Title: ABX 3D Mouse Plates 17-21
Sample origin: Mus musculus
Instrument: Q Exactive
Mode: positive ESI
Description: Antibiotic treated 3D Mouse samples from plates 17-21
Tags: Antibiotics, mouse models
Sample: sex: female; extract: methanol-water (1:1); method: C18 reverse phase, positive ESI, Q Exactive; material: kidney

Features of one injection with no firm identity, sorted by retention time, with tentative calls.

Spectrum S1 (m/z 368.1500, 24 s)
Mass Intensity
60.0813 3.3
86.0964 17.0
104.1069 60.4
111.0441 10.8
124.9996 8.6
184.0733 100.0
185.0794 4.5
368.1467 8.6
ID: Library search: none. No formula scored well. By mass alone: 111.0441 C6H7O2+, 104.1069 C5H14NO+, 86.0964 C5H12N+. Often a marker: 104.1069 (choline); isomers are possible.

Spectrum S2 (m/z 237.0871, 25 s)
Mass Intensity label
74.0240 3.1
84.0809 3.2
97.0649 4.0
146.0600 100.0 C9H8NO+ (C2H5NO3 lost)
172.9522 10.5
213.9415 14.1
ID: [M+H]+ of C11H12N2O4; a weak lead is Formylkynurenine, NC(CC(=O)c1ccccc1NC=O)C(=O)O or something close to it. A better scan would help confirm this. Estimated probability 0.54.
Ranked candidates: Formylkynurenine, NC(CC(=O)c1ccccc1NC=O)C(=O)O as [M+H]+ 0.30 | 3-(5-hydroxy-1H-indol-3-yl)-2-oxopropanoic acid, O=C(O)C(=O)Cc1c[nH]c2ccc(O)cc12 as [M+NH4]+ 0.12 | something else 0.58

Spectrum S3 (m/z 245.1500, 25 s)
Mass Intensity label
70.0654 26.1 C4H8N+
84.0443 5.9 C4H6NO+
84.0807 4.1 C5H10N+
85.0284 3.6
86.0595 3.7
86.0965 100.0 C5H12N+
116.0701 6.1 C5H10NO2+
132.0654 79.8 C5H10NO3+
147.1124 3.5
154.9417 5.1
170.9138 3.8
172.9522 20.9
188.9249 14.1
190.9636 3.6
196.9296 4.0
214.9398 12.0
229.0819 4.7
245.1507 5.8 C11H21N2O4+ precursor
ID: [M+H]+ of C11H20N2O4; a weak lead is CC(C)CC(N)C(=O)N1CC(O)CC1C(=O)O or something close to it. Class: Carboxylic acids and derivatives. Estimated probability 0.65.
Ranked candidates for C11H20N2O4 [M+H]+: CC(C)CC(N)C(=O)N1CC(O)CC1C(=O)O 0.65 | isoleucyl-hydroxyproline, CCC(C)C(N)C(=O)N1CC(O)CC1C(=O)O 0.13 | something else 0.22

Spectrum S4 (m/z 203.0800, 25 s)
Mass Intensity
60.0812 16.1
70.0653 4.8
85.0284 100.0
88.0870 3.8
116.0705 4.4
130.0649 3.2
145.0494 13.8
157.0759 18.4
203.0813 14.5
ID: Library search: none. No formula scored well. By mass alone: 157.0759 C10H9N2+, 145.0494 C6H9O4+, 85.0284 C4H5O2+, 60.0812 C3H10N+. Often a marker: 85.0284 (the acylcarnitine marker); isomers are possible.

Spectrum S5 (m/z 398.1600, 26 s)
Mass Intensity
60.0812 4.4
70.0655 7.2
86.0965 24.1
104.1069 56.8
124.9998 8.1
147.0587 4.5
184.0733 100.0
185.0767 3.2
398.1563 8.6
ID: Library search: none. No formula scored well. By mass alone: 104.1069 C5H14NO+, 86.0965 C5H12N+, 70.0655 C4H8N+. Often a marker: 104.1069 (choline); isomers are possible.

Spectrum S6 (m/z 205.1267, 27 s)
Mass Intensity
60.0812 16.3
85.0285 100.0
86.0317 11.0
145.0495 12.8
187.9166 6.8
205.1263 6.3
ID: Composition C9H18NO4+; not identified further. Class: Carboxylic acids and derivatives. What was isolated is the M+1 isotope of that ion. Estimated probability 0.98.

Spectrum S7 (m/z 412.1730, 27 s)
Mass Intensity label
60.0812 5.5 C3H10N+
70.0654 5.5 C4H8N+
86.0965 18.0 C5H12N+
104.1069 36.3 C5H14NO+
124.9996 5.9 C2H6O4P+
184.0733 100.0 C5H15NO4P+
412.1705 6.2 C16H31NO9P+ precursor
ID: A weak lead: LPC 8:2;O2, C16H30NO9P, [M+H]+. Estimated probability 0.62.

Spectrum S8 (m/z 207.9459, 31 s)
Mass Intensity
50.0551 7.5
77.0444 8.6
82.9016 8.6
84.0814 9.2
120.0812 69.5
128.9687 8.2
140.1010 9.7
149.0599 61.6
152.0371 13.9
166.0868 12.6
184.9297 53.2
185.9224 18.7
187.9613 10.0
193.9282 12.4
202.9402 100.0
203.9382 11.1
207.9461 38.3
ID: Reads as inorganic or metal-containing ion. A better scan would help confirm this. Estimated probability 0.78.

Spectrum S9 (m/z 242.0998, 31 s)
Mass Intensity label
83.0605 4.5
84.0444 1.2 C4H6NO+
86.0966 2.0 C5H12N+
112.0368 11.7 C3H7NNaO2+
153.0521 9.5 C6H10NaO3+ (C3H7NO2 lost)
166.0867 1.9 C9H12NO2+ (H5NaO3 lost)
171.0630 1.0 C6H12NaO4+ (C3H5NO lost)
196.1449 1.5
197.1279 0.9
224.0894 10.0 C9H15NNaO4+ (H2O lost)
225.0923 0.8
242.0997 100.0 C9H17NNaO5+ precursor
ID: Likely pantothenic acid, CC(C)(CO)C(O)C(=O)NCCC(=O)O (C9H17NO5, [M+Na]+). Class: Organooxygen compounds. Estimated probability 0.87.
Ranked candidates for C9H17NO5 [M+Na]+: pantothenic acid, CC(C)(CO)C(O)C(=O)NCCC(=O)O 0.87 | something else 0.13

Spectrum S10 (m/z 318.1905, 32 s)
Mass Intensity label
60.0813 8.4 C3H10N+
61.0641 5.1 C3H9O+
69.0705 21.9 C5H9+
71.0496 12.1 C4H7O+
72.0814 6.6 C4H10N+
85.0287 21.4 C4H5O2+
86.0968 24.4 C5H12N+
97.0651 26.5 C6H9O+
115.0751 37.3 C6H11O2+
120.0811 22.4 C8H10N+
157.0863 23.4 C8H13O3+
217.0006 6.2
304.0975 9.7
318.1910 100.0 C15H28NO6+ precursor
ID: A weak lead: CAR 8:1;O2, C15H27NO6, [M+H]+. Estimated probability 0.52.

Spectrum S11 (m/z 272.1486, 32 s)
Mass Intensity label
70.0654 19.4 C4H8N+
84.0810 5.7 C5H10N+
91.9898 4.3
105.0697 6.5 C8H9+
124.0538 4.2
128.0705 21.7 C6H10NO2+
130.0492 4.1 C5H8NO3+
166.0864 8.4 C9H12NO2+
168.0654 6.7 C8H10NO3+
182.0801 4.5 C9H12NO3+ (C4H10O2 lost)
196.0965 100.0 C10H14NO3+ (C3H8O2 lost)
197.1006 6.5
198.1127 16.7 C10H16NO3+ (C3H6O2 lost)
205.0466 4.4
210.1129 4.3 C11H16NO3+ (C2H6O2 lost)
252.9413 4.9
269.2518 5.0
272.1495 27.3 C13H22NO5+ precursor
ID: Best ion formula, uncertain: C13H22NO5+. Another ion of the same compound would help confirm this. Estimated probability 0.67.

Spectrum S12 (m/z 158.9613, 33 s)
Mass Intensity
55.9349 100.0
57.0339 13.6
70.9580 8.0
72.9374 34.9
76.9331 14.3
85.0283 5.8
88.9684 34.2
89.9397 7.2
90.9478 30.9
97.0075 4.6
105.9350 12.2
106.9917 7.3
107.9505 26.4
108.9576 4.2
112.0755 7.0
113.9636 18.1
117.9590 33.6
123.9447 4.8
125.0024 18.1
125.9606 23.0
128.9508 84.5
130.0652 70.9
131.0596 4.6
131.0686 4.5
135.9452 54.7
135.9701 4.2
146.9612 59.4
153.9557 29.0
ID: Reads as inorganic or metal-containing ion. Estimated probability 0.80.

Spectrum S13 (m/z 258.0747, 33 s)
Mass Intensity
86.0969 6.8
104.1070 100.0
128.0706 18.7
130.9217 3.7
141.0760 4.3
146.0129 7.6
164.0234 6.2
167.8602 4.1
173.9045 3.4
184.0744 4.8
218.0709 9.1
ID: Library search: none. No formula scored well. By mass alone: 128.0706 C6H10NO2+, 104.1070 C5H14NO+, 86.0969 C5H12N+. Often a marker: 104.1070 (choline); isomers are possible.

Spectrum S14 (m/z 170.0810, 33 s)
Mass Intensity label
55.9349 3.8
56.0499 2.9 C3H6N+
69.0337 1.8
70.0654 38.0 C4H8N+
70.9581 4.2
72.0446 1.7
79.0543 1.8
84.0444 1.6
88.9684 6.8
89.0710 2.1
96.0807 16.3 C6H10N+ (C2H2O3 lost)
106.0650 5.9 C7H8N+ (CH2O2 + H2O lost)
114.0913 11.1 C6H12NO+ (C2O2 lost)
124.0756 52.7 C7H10NO+ (CH2O2 lost)
125.0792 1.6
128.9507 47.5
128.9709 1.8
142.0862 29.9 C7H12NO2+ (CO lost)
146.9613 32.1
146.9814 3.0
170.0811 100.0 C8H12NO3+ precursor
ID: Best ion formula, uncertain: C8H12NO3+. Estimated probability 0.71.

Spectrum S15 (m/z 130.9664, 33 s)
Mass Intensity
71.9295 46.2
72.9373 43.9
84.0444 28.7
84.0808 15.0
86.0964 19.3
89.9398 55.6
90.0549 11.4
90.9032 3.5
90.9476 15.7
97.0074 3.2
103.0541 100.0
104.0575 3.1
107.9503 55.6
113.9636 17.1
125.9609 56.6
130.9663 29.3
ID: Likely iron adduct ion: FeC2H5NO2+. Estimated probability 0.97.

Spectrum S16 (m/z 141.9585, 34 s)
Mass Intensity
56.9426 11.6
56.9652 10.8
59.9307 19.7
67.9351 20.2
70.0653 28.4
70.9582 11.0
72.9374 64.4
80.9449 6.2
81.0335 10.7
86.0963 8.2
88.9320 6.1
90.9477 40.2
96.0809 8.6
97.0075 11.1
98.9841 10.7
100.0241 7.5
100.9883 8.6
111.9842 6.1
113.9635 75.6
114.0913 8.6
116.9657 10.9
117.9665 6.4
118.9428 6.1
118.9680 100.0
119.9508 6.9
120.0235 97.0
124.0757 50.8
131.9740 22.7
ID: Reads as inorganic or metal-containing ion. Estimated probability 0.80.

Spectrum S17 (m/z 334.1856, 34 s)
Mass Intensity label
60.0813 14.9 C3H10N+
77.8738 6.4
81.0695 6.6 C6H9+
85.0285 69.3 C4H5O2+
109.0646 8.8 C7H9O+
137.0594 60.7 C8H9O2+
160.2031 7.0
173.0807 9.8 C8H13O4+
203.0675 6.6
237.2880 6.8
257.1030 8.6
261.0872 12.5
273.1997 6.4
334.1864 100.0 C15H28NO7+ precursor
ID: A weak lead: CAR 8:1;O3, C15H27NO7, [M+H]+. Estimated probability 0.83.

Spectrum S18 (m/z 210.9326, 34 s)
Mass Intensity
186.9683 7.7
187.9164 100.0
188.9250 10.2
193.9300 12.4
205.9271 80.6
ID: Reads as inorganic or metal-containing ion. Estimated probability 0.80.

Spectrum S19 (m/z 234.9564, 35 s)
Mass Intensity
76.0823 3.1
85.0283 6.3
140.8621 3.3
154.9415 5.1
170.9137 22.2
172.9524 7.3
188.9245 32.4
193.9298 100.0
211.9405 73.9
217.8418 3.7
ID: Reads as inorganic or metal-containing ion. Estimated probability 0.80.
